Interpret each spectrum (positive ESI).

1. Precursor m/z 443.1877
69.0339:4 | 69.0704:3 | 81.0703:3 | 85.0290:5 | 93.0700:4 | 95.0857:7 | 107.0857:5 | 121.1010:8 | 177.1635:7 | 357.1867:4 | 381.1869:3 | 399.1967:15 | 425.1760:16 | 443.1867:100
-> Mass differences fit C3H2O3 to 357.1867. By mass alone: 121.1010 C9H13+, 107.0857 C8H11+, 95.0857 C7H11+, 93.0700 C7H9+, 81.0703 C6H9+, 69.0704 C5H9+, 69.0339 C4H5O+. Candidate ion formulas, none certain: C16H31N2O12+, score 0.22. Collision energy 27.5.

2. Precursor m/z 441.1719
85.0288:2 "C4H5O2+" | 91.0545:1 "C7H7+" | 95.0105:3 "C3H4NaO2+" | 109.0649:1 "C7H9O+" | 113.0209:2 "C3H6NaO3+" | 119.0489:2 "C8H7O+" | 122.0603:2 | 136.0755:3 | 147.0441:3 "C9H7O2+" | 185.0412:5 "C6H10NaO5+" | 201.0370:2 "C6H10NaO6+" | 204.0748:4 "C10H13NaO3+•" | 279.1197:1 "C13H20NaO5+" | 441.1716:100 "C19H30NaO10+ precursor"
-> Best ion formula, uncertain: C19H30NaO10+. Confidence 0.78. Collision energy 27.5.

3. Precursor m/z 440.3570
57.0706:43 "C4H9+" | 71.0860:30 "C5H11+" | 85.1016:29 "C6H13+" | 89.0599:100 "C4H9O2+" | 93.0702:7 "C7H9+" | 95.0856:7 "C7H11+" | 105.0699:7 "C8H9+" | 107.0855:11 "C8H11+" | 119.0851:9 "C9H11+" | 133.0855:22 "C6H13O3+" | 177.1115:10 "C8H17O4+" | 229.2161:8 "C14H29O2+" | 283.1739:9 "C12H27O7+" | 423.3298:33 "C22H47O7+ (loss of NH3)"
-> Tentatively CCCCCCCCCCOCCOCCOCCOCCOCCOCCO or a related isomer (C22H46O7, [M+NH4]+). Confidence 0.51. Collision energy 27.5.
Structure candidates for C22H46O7 [M+NH4]+, most likely first: CCCCCCCCCCOCCOCCOCCOCCOCCOCCO: 35%; not listed: 65%

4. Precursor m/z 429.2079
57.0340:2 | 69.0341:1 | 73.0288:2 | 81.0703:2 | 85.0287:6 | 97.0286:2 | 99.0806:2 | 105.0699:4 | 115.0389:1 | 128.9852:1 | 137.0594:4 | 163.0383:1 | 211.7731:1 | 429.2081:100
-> By mass alone: 115.0389 C5H7O3+, 105.0699 C8H9+, 99.0806 C6H11O+, 97.0286 C5H5O2+, 85.0287 C4H5O2+, 81.0703 C6H9+, 73.0288 C3H5O2+. Collision energy 27.5.

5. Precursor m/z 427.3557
55.0550:20 "C4H7+" | 69.0704:48 "C5H9+" | 81.0703:17 "C6H9+" | 83.0860:14 "C6H11+" | 95.0858:16 "C7H11+" | 105.0698:11 "C8H9+" | 107.0856:15 "C8H11+" | 109.1012:15 "C8H13+" | 119.0855:15 "C9H11+" | 137.0958:17 "C9H13O+" | 149.0957:17 "C10H13O+" | 165.0905:100 "C10H13O2+" | 191.1060:11 "C12H15O2+" | 427.3553:11 "C29H47O2+ precursor"
-> Ion C29H47O2+, likely [M+H]+ of C29H46O2; structure open. Likely class: Prenol lipids. Confidence 0.84. Collision energy 27.5.
Structure candidates for C29H46O2 [M+H]+, most likely first: CC(C)=CCCC(C)=CCCC(C)CCCC1(C)CCc2c(C)c(O)c(C)c(C)c2O1: 49%; not listed: 51%

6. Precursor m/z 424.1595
85.0287:3 | 91.0545:100 "C7H7+" | 245.0798:2
-> Likely trichocarpin, O=C(OCc1ccccc1)c1cc(O)ccc1OC1OC(CO)C(O)C(O)C1O or a close isomer (C20H22O9, [M+NH4]+). Confidence 0.84. Collision energy 27.5.
Structure candidates for C20H22O9 [M+NH4]+, most likely first: trichocarpin, O=C(OCc1ccccc1)c1cc(O)ccc1OC1OC(CO)C(O)C(O)C1O: 19%; O=C(OCc1ccccc1)c1c(O)cccc1OC1OC(CO)C(O)C(O)C1O: 5%; O=C(OCc1ccccc1)c1ccc(O)c(OC2OC(CO)C(O)C(O)C2O)c1: 3%; not listed: 73%

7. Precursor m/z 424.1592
85.0287:3 | 91.0544:100 "C7H7+"
-> Likely trichocarpin, O=C(OCc1ccccc1)c1cc(O)ccc1OC1OC(CO)C(O)C(O)C1O or a close isomer (C20H22O9, [M+NH4]+). Confidence 0.84. Collision energy 27.5.
Structure candidates for C20H22O9 [M+NH4]+, most likely first: trichocarpin, O=C(OCc1ccccc1)c1cc(O)ccc1OC1OC(CO)C(O)C(O)C1O: 19%; O=C(OCc1ccccc1)c1c(O)cccc1OC1OC(CO)C(O)C(O)C1O: 5%; O=C(OCc1ccccc1)c1ccc(O)c(OC2OC(CO)C(O)C(O)C2O)c1: 3%; not listed: 73%

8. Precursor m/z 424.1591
81.0701:2 | 137.0593:2 | 153.0689:2 | 155.0847:3 | 170.0964:2 | 176.0698:2 | 198.0907:7 "C13H12NO+" | 199.0751:3 | 216.1013:4 "C13H14NO2+" | 226.0854:4 | 229.0718:3 | 244.0959:100 "C14H14NO3+" | 262.1064:57 "C14H16NO4+" | 424.1583:11 "C20H26NO9+ precursor"
-> Ion C20H26NO9+, likely [M+H]+ of C20H25NO9; structure open. Confidence 0.88. Collision energy 27.5.

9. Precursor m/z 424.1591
79.0545:4 | 85.0287:7 "C4H5O2+" | 91.0544:100 "C7H7+" | 107.0492:58 "C7H7O+" | 151.0386:9 "C8H7O3+" | 245.0807:2
-> Likely trichocarpin, O=C(OCc1ccccc1)c1cc(O)ccc1OC1OC(CO)C(O)C(O)C1O or a close isomer (C20H22O9, [M+NH4]+). Confidence 0.79. Collision energy 27.5.
Structure candidates for C20H22O9 [M+NH4]+, most likely first: trichocarpin, O=C(OCc1ccccc1)c1cc(O)ccc1OC1OC(CO)C(O)C(O)C1O: 18%; O=C(OCc1ccccc1)c1c(O)cccc1OC1OC(CO)C(O)C(O)C1O: 5%; O=C(OCc1ccccc1)c1ccc(O)c(OC2OC(CO)C(O)C(O)C2O)c1: 3%; not listed: 74%

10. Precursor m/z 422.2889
57.0705:21 "C4H9+" | 71.0860:19 "C5H11+" | 87.0444:3 | 92.0935:5 | 95.0861:2 | 109.1015:2 | 121.0291:5 "C7H5O2+" | 127.1115:3 | 149.0229:100 "C8H5O3+"
-> Ion C24H40NO5+, likely [M+NH4]+ of C24H36O5; structure open. Confidence 0.89. Collision energy 27.5.

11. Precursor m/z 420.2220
74.0968:5 | 85.0287:4 "C4H5O2+" | 93.0702:4 | 105.0699:5 "C8H9+" | 107.0854:3 | 119.0854:100 "C9H11+" | 123.0802:7 "C8H11O+" | 133.1009:6 "C10H13+" | 135.0802:3 | 159.1163:9 "C12H15+" | 161.1320:41 "C12H17+" | 177.1268:10 "C12H17O+" | 205.1219:36 "C13H17O2+" | 223.1321:24 "C13H19O3+"
-> Ion C19H34NO9+, likely [M+NH4]+ of C19H30O9; structure open. Confidence 0.89. Collision energy 27.5.

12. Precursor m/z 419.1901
69.0340:63 "C4H5O+" | 71.0496:54 "C4H7O+" | 81.0702:57 "C6H9+" | 85.0287:100 "C4H5O2+" | 87.0080:65 "C3H3O3+" | 93.0701:51 "C7H9+" | 97.0286:42 "C5H5O2+" | 107.0856:46 "C8H11+" | 135.1165:41 "C10H15+" | 153.1270:83 "C10H17O+" | 299.0540:83 | 329.0645:56 | 353.0645:42 | 383.0748:58
-> Ion C19H31O10+, likely [M+H]+ of C19H30O10; structure open. Confidence 0.82. Collision energy 27.5.

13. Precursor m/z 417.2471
71.0496:20 "C4H7O+" | 81.0703:48 "C6H9+" | 91.0545:20 "C7H7+" | 93.0700:51 "C7H9+" | 95.0857:31 "C7H11+" | 105.0699:51 "C8H9+" | 107.0855:26 "C8H11+" | 109.1013:24 "C8H13+" | 119.0852:34 "C9H11+" | 133.1008:58 "C10H13+" | 167.0698:100 "C9H11O3+" | 181.0488:47 "C9H9O4+" | 191.0694:21 "C11H11O3+" | 219.1732:28 "C15H23O+"
-> Ion C21H37O8+, likely [M+H]+ of C21H36O8; structure open. Confidence 0.82. Collision energy 27.5.

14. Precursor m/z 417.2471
71.0496:40 "C4H7O+" | 79.0546:22 "C6H7+" | 81.0702:49 "C6H9+" | 91.0545:25 "C7H7+" | 93.0700:30 "C7H9+" | 95.0856:29 "C7H11+" | 105.0699:78 "C8H9+" | 107.0856:33 "C8H11+" | 125.0957:19 "C8H13O+" | 133.1008:100 "C10H13+" | 143.1064:23 "C8H15O2+" | 167.0697:30 "C9H11O3+" | 167.1421:19 "C11H19O+" | 219.1736:33 "C15H23O+"
-> Ion C21H37O8+, likely [M+H]+ of C21H36O8; structure open. Confidence 0.81. Collision energy 27.5.

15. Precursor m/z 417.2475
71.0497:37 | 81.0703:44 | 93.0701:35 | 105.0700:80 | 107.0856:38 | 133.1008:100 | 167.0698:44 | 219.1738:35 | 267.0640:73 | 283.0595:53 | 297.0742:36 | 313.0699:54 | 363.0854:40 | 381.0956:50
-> By mass alone: 133.1008 C10H13+, 107.0856 C8H11+, 105.0700 C8H9+, 93.0701 C7H9+, 81.0703 C6H9+, 71.0497 C4H7O+. Collision energy 27.5.

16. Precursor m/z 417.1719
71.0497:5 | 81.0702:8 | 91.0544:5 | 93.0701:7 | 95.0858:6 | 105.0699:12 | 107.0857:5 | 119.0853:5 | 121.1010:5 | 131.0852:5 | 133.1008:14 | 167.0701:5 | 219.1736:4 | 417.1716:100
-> By mass alone: 133.1008 C10H13+, 131.0852 C10H11+, 121.1010 C9H13+, 119.0853 C9H11+, 107.0857 C8H11+, 105.0699 C8H9+, 95.0858 C7H11+, 93.0701 C7H9+, 91.0544 C7H7+, 81.0702 C6H9+, 71.0497 C4H7O+. Possible markers: 91.0544 (benzyl or tropylium). Collision energy 27.5.

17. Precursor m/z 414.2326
57.0342:22 "C3H5O+" | 61.0290:16 "C2H5O2+" | 69.0340:35 "C4H5O+" | 73.0289:79 "C3H5O2+" | 81.0339:8 "C5H5O+" | 85.0287:100 "C4H5O2+" | 87.0443:7 "C4H7O2+" | 97.0285:50 "C5H5O2+" | 109.0284:9 "C6H5O2+" | 115.0389:19 "C5H7O3+" | 127.0387:23 "C6H7O3+" | 133.0492:16 "C5H9O4+" | 145.0491:32 "C6H9O4+" | 163.0593:16 "C6H11O5+"
-> Tentatively hexyl 6-O-pentopyranosylhexopyranoside, CCCCCCOC1OC(COC2OCC(O)C(O)C2O)C(O)C(O)C1O or a related isomer (C17H32O10, [M+NH4]+). Confidence 0.62. Collision energy 27.5.
Structure candidates for C17H32O10 [M+NH4]+, most likely first: hexyl 6-O-pentopyranosylhexopyranoside, CCCCCCOC1OC(COC2OCC(O)C(O)C2O)C(O)C(O)C1O: 62%; 1-Hexanol arabinosylglucoside, CCCCCCOC1OC(COC2OC(CO)C(O)C2O)C(O)C(O)C1O: 3%; not listed: 35%

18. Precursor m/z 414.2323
57.0341:30 "C3H5O+" | 61.0290:11 "C2H5O2+" | 69.0340:51 "C4H5O+" | 73.0288:38 "C3H5O2+" | 81.0338:7 "C5H5O+" | 85.0287:100 "C4H5O2+" | 87.0443:19 "C4H7O2+" | 97.0285:52 "C5H5O2+" | 109.0284:8 "C6H5O2+" | 115.0389:30 "C5H7O3+" | 127.0386:21 "C6H7O3+" | 133.0491:18 "C5H9O4+" | 145.0490:26 "C6H9O4+" | 163.0594:12 "C6H11O5+"
-> Tentatively hexyl 6-O-pentopyranosylhexopyranoside, CCCCCCOC1OC(COC2OCC(O)C(O)C2O)C(O)C(O)C1O or a related isomer (C17H32O10, [M+NH4]+). Likely class: Fatty Acyls. Confidence 0.62. Collision energy 27.5.
Structure candidates for C17H32O10 [M+NH4]+, most likely first: hexyl 6-O-pentopyranosylhexopyranoside, CCCCCCOC1OC(COC2OCC(O)C(O)C2O)C(O)C(O)C1O: 62%; 1-Hexanol arabinosylglucoside, CCCCCCOC1OC(COC2OC(CO)C(O)C2O)C(O)C(O)C1O: 3%; not listed: 35%

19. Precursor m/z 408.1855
85.0288:5 "C4H5O2+" | 123.0438:2 | 149.0594:3 | 167.0698:100 "C9H11O3+" | 181.0853:2 | 193.0855:3 | 211.0959:8 "C11H15O4+" | 229.1063:7 "C11H17O5+"
-> Tentatively COc1cc(CC(O)CO)cc(OC)c1OC1OC(CO)C(O)C(O)C1O or a related isomer (C17H26O10, [M+NH4]+). Confidence 0.52. Collision energy 27.5.
Structure candidates for C17H26O10 [M+NH4]+, most likely first: COc1cc(CC(O)CO)cc(OC)c1OC1OC(CO)C(O)C(O)C1O: 52%; Todatriol glucoside, COc1cc(CC(O)COC2OC(CO)C(O)C(O)C2O)cc(O)c1OC: 10%; COc1cc(CC(O)COC2OC(CO)C(O)C(O)C2O)cc(OC)c1O: 6%; not listed: 32%

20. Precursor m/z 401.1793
69.0340:43 "C4H5O+" | 69.0704:24 "C5H9+" | 71.0496:25 "C4H7O+" | 79.0545:36 "C6H7+" | 81.0702:100 "C6H9+" | 85.0287:52 "C4H5O2+" | 93.0700:77 "C7H9+" | 95.0857:45 "C7H11+" | 97.0285:26 "C5H5O2+" | 105.0699:39 "C8H9+" | 107.0855:79 "C8H11+" | 109.1012:23 "C8H13+" | 119.0854:36 "C9H11+" | 135.1164:65 "C10H15+"
-> Ion C19H29O9+, likely [M+H]+ of C19H28O9; structure open. Confidence 0.86. Collision energy 27.5.

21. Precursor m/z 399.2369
67.0548:24 "C5H7+" | 69.0341:22 "C4H5O+" | 81.0703:82 "C6H9+" | 85.0288:50 "C4H5O2+" | 93.0701:100 "C7H9+" | 95.0857:55 "C7H11+" | 97.0649:50 "C6H9O+" | 105.0701:19 "C8H9+" | 107.0857:19 "C8H11+" | 119.0854:22 "C9H11+" | 123.0804:34 "C8H11O+" | 123.1167:45 "C9H15+" | 133.1008:22 "C10H13+" | 219.1738:94 "C15H23O+"
-> Ion C21H35O7+, likely [M+H]+ of C21H34O7; structure open. Confidence 0.74. Collision energy 27.5.

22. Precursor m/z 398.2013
57.0342:41 "C3H5O+" | 61.0291:16 "C2H5O2+" | 69.0341:39 "C4H5O+" | 69.0704:47 "C5H9+" | 73.0289:81 "C3H5O2+" | 81.0338:9 "C5H5O+" | 85.0288:100 "C4H5O2+" | 97.0286:54 "C5H5O2+" | 109.0285:12 "C6H5O2+" | 115.0390:35 "C5H7O3+" | 127.0388:27 "C6H7O3+" | 133.0494:10 "C5H9O4+" | 145.0490:29 "C6H9O4+" | 163.0597:19 "C6H11O5+"
-> Tentatively C=C(C)CCOC1OC(COC2OCC(O)C(O)C2O)C(O)C(O)C1O or a related isomer (C16H28O10, [M+NH4]+). Confidence 0.52. Collision energy 27.5.

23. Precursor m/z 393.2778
67.0548:39 "C5H7+" | 79.0546:40 "C6H7+" | 81.0702:60 "C6H9+" | 91.0544:67 "C7H7+" | 93.0701:82 "C7H9+" | 95.0493:48 "C6H7O+" | 95.0857:47 "C7H11+" | 105.0700:100 "C8H9+" | 107.0856:45 "C8H11+" | 119.0854:82 "C9H11+" | 131.0852:40 "C10H11+" | 133.1009:48 "C10H13+" | 145.1008:60 "C11H13+" | 157.1008:40 "C12H13+"
-> Ion C27H37O2+, likely [M+H]+ of C27H36O2; structure open. Confidence 0.74. Collision energy 27.5.
Structure candidates for C27H36O2 [M+H]+, most likely first: 3-hydroxy-10'-apo-alpha-carotenal, CC(C=CC=O)=CC=CC=C(C)C=CC=C(C)C=CC1C(C)=CC(O)CC1(C)C: 37%; not listed: 63%

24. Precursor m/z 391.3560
57.0705:24 "C4H9+" | 71.0860:15 "C5H11+" | 79.0546:44 "C6H7+" | 81.0703:25 "C6H9+" | 93.0702:8 "C7H9+" | 97.0649:24 "C6H9O+" | 125.0595:71 "C7H9O2+" | 139.0750:35 "C8H11O2+" | 143.0700:40 | 149.0229:25 | 153.0908:19 "C9H13O2+" | 167.1058:15 "C10H15O2+" | 181.1217:6 "C11H17O2+" | 391.3555:100 "C26H47O2+ precursor"
-> Best ion formula, uncertain: C26H47O2+. Confidence 0.74. Collision energy 27.5.

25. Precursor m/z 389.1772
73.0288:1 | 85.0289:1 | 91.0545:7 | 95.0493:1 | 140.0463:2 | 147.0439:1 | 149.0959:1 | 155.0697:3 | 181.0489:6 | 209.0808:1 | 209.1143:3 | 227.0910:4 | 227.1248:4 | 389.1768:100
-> Mass differences fit C6H10O5 to 227.1248, C6H12O6 to 209.1143. Candidate ion formulas, none certain: C16H30NaO9+, score 0.63. Top candidate: [M+Na]+ of C16H30O9. Under C16H30NaO9+: peaks explained: 227.1248 C10H20NaO4+, 209.1143 C10H18NaO3+, 209.0808 C11H13O4+, 181.0489 C9H9O4+, 155.0697 C8H11O3+, 149.0959 C10H13O+, 147.0439 C9H7O2+, 95.0493 C6H7O+, 91.0545 C7H7+, 85.0289 C4H5O2+, 73.0288 C3H5O2+. Collision energy 27.5.

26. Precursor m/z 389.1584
65.0391:46 "C5H5+" | 107.0855:54 "C8H11+" | 110.0362:40 "C6H6O2+•" | 121.1010:41 "C9H13+" | 125.0593:46 "C7H9O2+" | 133.1008:96 "C10H13+" | 163.1475:60 "C12H19+" | 181.0491:73 "C9H9O4+" | 191.1423:100 "C13H19O+" | 192.1455:42 | 219.1001:38 | 253.0851:57 "C16H13O3+" | 327.1214:77 "C19H19O5+ (loss of C2H6O2)" | 359.1476:84 "C20H23O6+ (loss of CH2O)"
-> Likely Medioresil, COc1cc(C2OCC3C(c4cc(OC)c(O)c(OC)c4)OCC23)ccc1O or a close isomer (C21H24O7, [M+H]+). Confidence 0.74. Collision energy 27.5.
Structure candidates for C21H24O7 [M+H]+, most likely first: Medioresil, COc1cc(C2OCC3C(c4cc(OC)c(O)c(OC)c4)OCC23)ccc1O: 23%; Simulanol, COc1cc(C2Oc3c(OC)cc(C=CCO)cc3C2CO)cc(OC)c1O: 4%; not listed: 73%

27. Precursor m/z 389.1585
55.0186:41 "C3H3O+" | 91.0545:36 "C7H7+" | 103.0543:25 "C8H7+" | 129.0698:19 "C10H9+" | 131.0488:29 "C9H7O+" | 137.0593:39 "C8H9O2+" | 167.0697:24 "C9H11O3+" | 175.0748:16 "C11H11O2+" | 177.0539:27 "C10H9O3+" | 181.0489:100 "C9H9O4+" | 189.0905:18 "C12H13O2+" | 209.0803:29 "C11H13O4+" | 277.0854:19 "C18H13O3+" | 389.1584:41 "C21H25O7+ precursor"
-> Ion C21H25O7+, likely [M+H]+ of C21H24O7; structure open. Confidence 0.75. Collision energy 27.5.
Structure candidates for C21H24O7 [M+H]+, most likely first: Medioresil, COc1cc(C2OCC3C(c4cc(OC)c(O)c(OC)c4)OCC23)ccc1O: 12%; COc1cc(CC2COCC2C(=O)c2cc(OC)c(O)c(OC)c2)ccc1O (in silico): 11%; not listed: 77%

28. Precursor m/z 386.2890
55.0550:20 "C4H7+" | 67.0548:67 "C5H7+" | 79.0546:89 "C6H7+" | 81.0703:67 "C6H9+" | 91.0544:58 "C7H7+" | 93.0701:100 "C7H9+" | 95.0857:39 "C7H11+" | 105.0701:39 "C8H9+" | 107.0857:44 "C8H11+" | 119.0854:28 "C9H11+" | 121.1010:43 "C9H13+" | 133.1008:20 "C10H13+" | 135.1164:28 "C10H15+" | 351.2517:88 "C21H35O4+ (loss of H2O + NH3)"
-> A weak lead: MG 18:3;O, C21H36O5, [M+NH4]+. Confidence 0.56. Collision energy 27.5.

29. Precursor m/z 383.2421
71.0497:45 "C4H7O+" | 81.0702:90 "C6H9+" | 85.0288:50 "C4H5O2+" | 93.0701:89 "C7H9+" | 95.0857:77 "C7H11+" | 105.0700:88 "C8H9+" | 107.0856:91 "C8H11+" | 109.1012:56 "C8H13+" | 119.0853:100 "C9H11+" | 121.1010:56 "C9H13+" | 133.1007:57 "C10H13+" | 145.1008:53 "C11H13+" | 147.1163:52 "C11H15+" | 159.1164:62 "C12H15+"
-> Ion C21H35O6+, likely [M+H]+ of C21H34O6; structure open. Confidence 0.77. Collision energy 27.5.

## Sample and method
Species named by the depositors: Nerium oleander
MS platform: Q Exactive
Title: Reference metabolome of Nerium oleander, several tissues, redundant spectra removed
